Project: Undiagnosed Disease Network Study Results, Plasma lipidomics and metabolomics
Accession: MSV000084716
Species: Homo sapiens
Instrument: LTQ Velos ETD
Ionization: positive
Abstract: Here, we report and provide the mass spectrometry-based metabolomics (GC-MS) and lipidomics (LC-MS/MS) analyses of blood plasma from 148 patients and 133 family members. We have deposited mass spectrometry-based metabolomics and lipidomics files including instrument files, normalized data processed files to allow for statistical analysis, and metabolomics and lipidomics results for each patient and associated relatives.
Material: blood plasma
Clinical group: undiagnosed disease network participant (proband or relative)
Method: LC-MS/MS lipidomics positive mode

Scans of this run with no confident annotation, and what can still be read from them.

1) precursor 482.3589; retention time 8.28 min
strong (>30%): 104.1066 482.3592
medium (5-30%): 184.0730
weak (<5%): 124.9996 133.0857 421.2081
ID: Likely the lipid LPC O-16:0 (C24H52NO6P, [M+H]+). Estimated probability 0.84.
Peaks: 104.1066: C5H14NO+; 184.0730: C5H15NO4P+; 482.3592: precursor

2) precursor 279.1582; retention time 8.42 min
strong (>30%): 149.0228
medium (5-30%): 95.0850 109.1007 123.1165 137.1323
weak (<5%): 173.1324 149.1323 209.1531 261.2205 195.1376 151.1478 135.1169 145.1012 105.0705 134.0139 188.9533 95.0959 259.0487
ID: Ion C16H23O4+, likely [M+H]+ of C16H22O4; structure open. Likely class: Benzene and substituted derivatives. Estimated probability 0.96.
Peaks: 95.0850: C7H11+; 109.1007: C8H13+; 123.1165: C9H15+; 137.1323: C10H17+; 149.0228: C8H5O3+; 149.1323: C11H17+; 173.1324: C13H17+; 209.1531: C13H21O2+ loss of C3H2O2
Ranked candidates for C16H22O4 [M+H]+: Dibutyl phthalate, CCCCOC(=O)c1ccccc1C(=O)OCCCC (0.30); Diisobutyl phthalate, CC(C)COC(=O)c1ccccc1C(=O)OCC(C)C (0.07); MEHP, CCCCC(CC)COC(=O)c1ccccc1C(=O)O (0.05); something else (0.58)

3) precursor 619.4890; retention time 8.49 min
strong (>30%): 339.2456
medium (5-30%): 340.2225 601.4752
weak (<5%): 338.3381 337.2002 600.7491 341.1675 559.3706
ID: Ion formula probably C36H68NaO6+. This scan alone may not settle the call.

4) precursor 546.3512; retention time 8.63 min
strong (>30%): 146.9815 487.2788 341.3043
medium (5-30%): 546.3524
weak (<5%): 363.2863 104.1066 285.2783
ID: Likely the lipid LPC 18:0 (C26H54NO7P, [M+Na]+). Estimated probability 0.74.
Peaks: 146.9815: C2H5NaO4P+; 341.3043: C21H41O3+; 487.2788: C23H45NaO7P+ loss of C3H9N; 546.3524: precursor

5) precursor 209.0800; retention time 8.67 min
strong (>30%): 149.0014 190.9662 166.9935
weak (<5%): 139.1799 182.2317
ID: Composition C11H13O4+; not identified further. This scan alone may not settle the call. Much of the strong signal is not assigned to this ion.

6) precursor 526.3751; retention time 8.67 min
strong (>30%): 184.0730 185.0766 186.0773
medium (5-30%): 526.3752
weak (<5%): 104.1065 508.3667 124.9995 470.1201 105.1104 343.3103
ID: Composition C26H55NO7P+; not identified further. The selected precursor is its M+2 isotope peak. Estimated probability 0.90.

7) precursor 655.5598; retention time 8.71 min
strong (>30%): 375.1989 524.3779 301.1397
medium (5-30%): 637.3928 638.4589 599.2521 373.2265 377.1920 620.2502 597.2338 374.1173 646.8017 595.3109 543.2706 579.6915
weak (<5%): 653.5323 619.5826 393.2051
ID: Ion formula probably C38H75N2O6+. This scan alone may not settle the call. Much of the strong signal is not assigned to this ion.

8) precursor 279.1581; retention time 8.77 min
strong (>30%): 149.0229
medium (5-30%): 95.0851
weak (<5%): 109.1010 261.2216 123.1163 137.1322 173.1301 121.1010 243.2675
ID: Tentatively Dibutyl phthalate, CCCCOC(=O)c1ccccc1C(=O)OCCCC or a related isomer (C16H22O4, [M+H]+). Likely class: Benzene and substituted derivatives. Estimated probability 0.52.
Peaks: 95.0851: C7H11+; 109.1010: C8H13+; 149.0229: C8H5O3+
Ranked candidates for C16H22O4 [M+H]+: Dibutyl phthalate, CCCCOC(=O)c1ccccc1C(=O)OCCCC (0.52); Diisobutyl phthalate, CC(C)COC(=O)c1ccccc1C(=O)OCC(C)C (0.07); MEHP, CCCCC(CC)COC(=O)c1ccccc1C(=O)O (0.05); something else (0.36)

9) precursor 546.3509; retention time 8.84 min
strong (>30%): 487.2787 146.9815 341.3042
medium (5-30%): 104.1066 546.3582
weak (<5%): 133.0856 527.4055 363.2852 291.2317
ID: Tentatively the lipid LPC 18:0 (C26H54NO7P, [M+Na]+). Estimated probability 0.52.
Peaks: 104.1066: C5H14NO+; 146.9815: C2H5NaO4P+; 341.3042: C21H41O3+; 487.2787: C23H45NaO7P+ loss of C3H9N; 546.3582: precursor

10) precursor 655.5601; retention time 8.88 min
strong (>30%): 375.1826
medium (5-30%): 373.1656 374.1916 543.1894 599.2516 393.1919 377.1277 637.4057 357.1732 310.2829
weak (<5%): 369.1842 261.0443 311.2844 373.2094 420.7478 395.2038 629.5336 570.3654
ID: Ion formula probably C38H75N2O6+. This scan alone may not settle the call. Much of the strong signal is not assigned to this ion.

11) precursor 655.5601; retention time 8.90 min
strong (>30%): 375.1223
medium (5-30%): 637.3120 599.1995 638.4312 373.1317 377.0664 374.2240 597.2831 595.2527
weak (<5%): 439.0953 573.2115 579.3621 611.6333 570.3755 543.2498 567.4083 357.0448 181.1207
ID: Ion formula probably C38H75N2O6+. This scan alone may not settle the call. Much of the strong signal is not assigned to this ion.

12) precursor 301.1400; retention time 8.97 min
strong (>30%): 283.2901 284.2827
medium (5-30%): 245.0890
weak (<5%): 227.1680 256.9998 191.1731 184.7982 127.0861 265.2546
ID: Ion formula probably C16H22NaO4+.

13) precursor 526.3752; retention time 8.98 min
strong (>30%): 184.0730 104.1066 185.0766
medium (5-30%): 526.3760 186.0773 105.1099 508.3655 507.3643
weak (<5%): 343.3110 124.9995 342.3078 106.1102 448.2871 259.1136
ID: Composition C26H55NO7P+; not identified further. Likely class: Glycerophospholipids. The selected precursor is its M+2 isotope peak. Estimated probability 0.95.

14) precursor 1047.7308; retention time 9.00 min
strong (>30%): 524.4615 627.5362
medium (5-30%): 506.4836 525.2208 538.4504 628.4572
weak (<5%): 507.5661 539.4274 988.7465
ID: Composition C52H109N2O14P2+; not identified further. This scan alone may not settle the call. Much of the strong signal is not assigned to this ion.

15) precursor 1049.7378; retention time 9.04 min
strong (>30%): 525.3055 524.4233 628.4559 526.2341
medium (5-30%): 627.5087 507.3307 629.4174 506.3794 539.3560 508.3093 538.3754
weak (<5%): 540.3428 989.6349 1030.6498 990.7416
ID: Composition C52H109N2O14P2+; not identified further. The selected precursor is its M+2 isotope peak.

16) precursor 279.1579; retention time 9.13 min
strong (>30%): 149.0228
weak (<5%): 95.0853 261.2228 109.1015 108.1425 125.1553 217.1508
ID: Tentatively Dibutyl phthalate, CCCCOC(=O)c1ccccc1C(=O)OCCCC or a related isomer (C16H22O4, [M+H]+). Estimated probability 0.52.
Peaks: 149.0228: C8H5O3+
Ranked candidates for C16H22O4 [M+H]+: Dibutyl phthalate, CCCCOC(=O)c1ccccc1C(=O)OCCCC (0.52); Diisobutyl phthalate, CC(C)COC(=O)c1ccccc1C(=O)OCC(C)C (0.07); MEHP, CCCCC(CC)COC(=O)c1ccccc1C(=O)O (0.05); something else (0.36)

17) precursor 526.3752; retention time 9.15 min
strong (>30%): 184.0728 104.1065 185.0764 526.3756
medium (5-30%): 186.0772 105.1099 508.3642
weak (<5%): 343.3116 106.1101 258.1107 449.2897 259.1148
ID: Composition C26H55NO7P+; not identified further. The selected precursor is its M+2 isotope peak. Estimated probability 0.95.

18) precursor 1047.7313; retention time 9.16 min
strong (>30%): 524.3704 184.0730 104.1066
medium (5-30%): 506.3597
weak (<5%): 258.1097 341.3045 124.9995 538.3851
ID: Composition C52H109N2O14P2+; not identified further. Estimated probability 0.99.
Peaks: 104.1066: C5H14NO+; 184.0730: C5H15NO4P+

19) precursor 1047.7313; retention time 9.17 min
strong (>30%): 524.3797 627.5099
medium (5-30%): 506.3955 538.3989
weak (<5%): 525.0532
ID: Composition C52H109N2O14P2+; not identified further. This scan alone may not settle the call. Much of the strong signal is not assigned to this ion.

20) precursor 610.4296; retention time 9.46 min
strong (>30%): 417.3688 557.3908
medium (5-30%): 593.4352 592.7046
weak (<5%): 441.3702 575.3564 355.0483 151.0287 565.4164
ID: Ion formula probably C34H60NO8+.

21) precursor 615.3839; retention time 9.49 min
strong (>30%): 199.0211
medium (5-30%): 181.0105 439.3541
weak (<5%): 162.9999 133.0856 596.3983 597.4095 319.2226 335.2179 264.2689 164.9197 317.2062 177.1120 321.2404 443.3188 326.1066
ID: Ion formula probably C34H56NaO8+. Estimated probability 0.69.
Peaks: 181.0105: C6H6NaO5+; 199.0211: C6H8NaO6+; 439.3541: C28H48NaO2+

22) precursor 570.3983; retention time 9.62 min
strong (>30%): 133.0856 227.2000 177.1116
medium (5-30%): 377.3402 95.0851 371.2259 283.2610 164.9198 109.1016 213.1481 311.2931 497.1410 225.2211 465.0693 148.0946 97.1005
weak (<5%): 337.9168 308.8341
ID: Tentative formulas, best first: C31H56NO8+, score 0.59. Assuming C31H56NO8+: fragment formulas: 377.3402 C25H45O2+, 311.2931 C20H39O2+, 227.2000 C14H27O2+, 225.2211 C15H29O+, 213.1481 C12H21O3+, 109.1016 C8H13+, 97.1005 C7H13+, 95.0851 C7H11+. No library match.

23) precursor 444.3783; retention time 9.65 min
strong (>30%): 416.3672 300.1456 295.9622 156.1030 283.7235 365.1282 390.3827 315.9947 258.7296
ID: Likely siloxane background ion. This scan alone may not settle the call. Estimated probability 0.93.

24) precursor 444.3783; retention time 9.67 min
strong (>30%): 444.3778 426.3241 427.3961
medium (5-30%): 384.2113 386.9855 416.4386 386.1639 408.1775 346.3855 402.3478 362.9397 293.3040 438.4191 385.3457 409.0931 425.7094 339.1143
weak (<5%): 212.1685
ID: Likely siloxane background ion. This scan alone may not settle the call. Estimated probability 0.93.

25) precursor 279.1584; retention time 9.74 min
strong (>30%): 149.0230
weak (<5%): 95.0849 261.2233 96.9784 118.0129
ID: Tentatively Dibutyl phthalate, CCCCOC(=O)c1ccccc1C(=O)OCCCC or a related isomer (C16H22O4, [M+H]+). Likely class: Benzene and substituted derivatives. Estimated probability 0.52.
Peaks: 149.0230: C8H5O3+
Ranked candidates for C16H22O4 [M+H]+: Dibutyl phthalate, CCCCOC(=O)c1ccccc1C(=O)OCCCC (0.52); Diisobutyl phthalate, CC(C)COC(=O)c1ccccc1C(=O)OCC(C)C (0.07); MEHP, CCCCC(CC)COC(=O)c1ccccc1C(=O)O (0.05); something else (0.36)
